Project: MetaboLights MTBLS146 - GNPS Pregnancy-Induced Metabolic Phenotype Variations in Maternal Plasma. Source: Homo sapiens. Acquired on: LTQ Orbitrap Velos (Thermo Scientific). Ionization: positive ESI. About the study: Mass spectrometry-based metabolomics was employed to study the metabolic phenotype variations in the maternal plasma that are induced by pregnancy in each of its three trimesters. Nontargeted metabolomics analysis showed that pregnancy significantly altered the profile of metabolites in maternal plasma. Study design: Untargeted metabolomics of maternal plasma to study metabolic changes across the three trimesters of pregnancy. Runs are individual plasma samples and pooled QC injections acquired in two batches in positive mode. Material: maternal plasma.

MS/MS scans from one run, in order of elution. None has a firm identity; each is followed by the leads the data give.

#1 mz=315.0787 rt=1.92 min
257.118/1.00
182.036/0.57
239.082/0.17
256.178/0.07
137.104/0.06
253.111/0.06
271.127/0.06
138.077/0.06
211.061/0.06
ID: Tentative composition C10H16N2NaO8+. A better scan would help confirm this. Much of the strong signal is not assigned to this ion.

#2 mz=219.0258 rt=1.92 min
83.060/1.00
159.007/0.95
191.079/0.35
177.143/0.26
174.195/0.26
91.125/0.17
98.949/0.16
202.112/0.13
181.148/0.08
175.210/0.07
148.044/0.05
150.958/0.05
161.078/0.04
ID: Likely inorganic or metal-containing ion. A better scan would help confirm this.

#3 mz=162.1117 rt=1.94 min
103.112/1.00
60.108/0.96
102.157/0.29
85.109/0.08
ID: Tentative composition C7H16NO3+. A better scan would help confirm this. Much of the strong signal is not assigned to this ion.

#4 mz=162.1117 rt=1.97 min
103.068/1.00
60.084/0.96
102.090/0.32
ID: Tentative composition C7H16NO3+. Much of the strong signal is not assigned to this ion.

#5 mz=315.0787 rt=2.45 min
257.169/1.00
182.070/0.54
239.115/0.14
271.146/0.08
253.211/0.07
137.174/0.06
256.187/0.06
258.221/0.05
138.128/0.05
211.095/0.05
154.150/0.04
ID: Tentative composition C10H16N2NaO8+. A better scan would help confirm this. Much of the strong signal is not assigned to this ion.

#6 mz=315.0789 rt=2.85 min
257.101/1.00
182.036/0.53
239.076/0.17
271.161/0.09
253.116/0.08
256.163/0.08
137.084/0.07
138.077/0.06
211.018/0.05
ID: Tentative composition C10H16N2NaO8+. A better scan would help confirm this. Much of the strong signal is not assigned to this ion.

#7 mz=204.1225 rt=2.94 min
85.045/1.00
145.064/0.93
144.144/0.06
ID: Tentative composition C9H18NO4+. A better scan would help confirm this. Much of the strong signal is not assigned to this ion.

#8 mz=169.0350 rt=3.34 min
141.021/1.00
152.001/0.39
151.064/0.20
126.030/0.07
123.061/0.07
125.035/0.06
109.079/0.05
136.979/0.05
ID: Tentative composition C5H5N4O3+. A better scan would help confirm this. Much of the strong signal is not assigned to this ion.

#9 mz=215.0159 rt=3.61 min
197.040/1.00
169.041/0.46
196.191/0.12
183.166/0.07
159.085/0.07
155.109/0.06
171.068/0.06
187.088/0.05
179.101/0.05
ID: Tentative composition C6H8NaO7+. A better scan would help confirm this. Much of the strong signal is not assigned to this ion.

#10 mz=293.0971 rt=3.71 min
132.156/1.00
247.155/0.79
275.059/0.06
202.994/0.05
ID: Tentative composition C10H17N2O8+. This ion alone may not settle the call. Much of the strong signal is not assigned to this ion.

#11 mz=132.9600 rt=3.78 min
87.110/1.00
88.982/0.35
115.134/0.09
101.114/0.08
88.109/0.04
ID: Likely inorganic or metal-containing ion. A better scan would help confirm this.

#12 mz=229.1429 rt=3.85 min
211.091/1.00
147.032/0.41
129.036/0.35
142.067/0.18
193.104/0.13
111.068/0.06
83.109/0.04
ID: Tentative composition C12H21O4+. A better scan would help confirm this. Much of the strong signal is not assigned to this ion.

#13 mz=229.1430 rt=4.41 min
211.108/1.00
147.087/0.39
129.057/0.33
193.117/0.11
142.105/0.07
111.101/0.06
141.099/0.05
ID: Tentative composition C12H21O4+. A better scan would help confirm this. Much of the strong signal is not assigned to this ion.

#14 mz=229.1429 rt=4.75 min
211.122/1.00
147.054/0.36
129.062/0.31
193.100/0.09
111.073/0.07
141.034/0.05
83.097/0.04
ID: Tentative composition C12H21O4+. A better scan would help confirm this. Much of the strong signal is not assigned to this ion.

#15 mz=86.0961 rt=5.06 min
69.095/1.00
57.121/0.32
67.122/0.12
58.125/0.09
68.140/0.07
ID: Tentative composition C5H12N+. A better scan would help confirm this. Much of the strong signal is not assigned to this ion.
